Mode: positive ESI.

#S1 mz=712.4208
86.106 6
147.082 8
155.087 17
199.188 9
213.162 8
227.101 7
229.156 9
256.133 12 C16H18NO2+
284.124 28 C12H18N3O5+
285.127 12
300.167 8
369.212 10
373.176 9
389.195 7 C22H29O6+
397.205 42
398.212 12 C15H32N3O9+
486.254 100
487.253 27
488.255 8
510.297 8
572.779 7
700.374 7
ID: Ion C33H58N7O10+, likely [M+H]+ of C33H57N7O10; structure open. A better scan would help confirm this. Confidence 0.80. Eluted at 226 s.

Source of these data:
Species: Mus musculus
Acquired on: maXis
Preparation in this study: Frozen duodenum extracted with methanol-water (7:3); reverse-phase C18 LC-MS on a Bruker maXis impact HD, electrospray positive mode.
Study design: Untargeted metabolomics of duodenum tissue from germ-free and specific-pathogen-free mice to see how the gut microbiota shapes the small-intestine metabolome, including bile acids. Several animals per group, with QC mixes and blanks.
Genotype: germ free
Method: C18 reverse phase, ESI positive, maXis impact HD
Extract: methanol-water (7:3)
Material: duodenum tissue
Study: GF vs. SPF Mouse Duodenum
Accession: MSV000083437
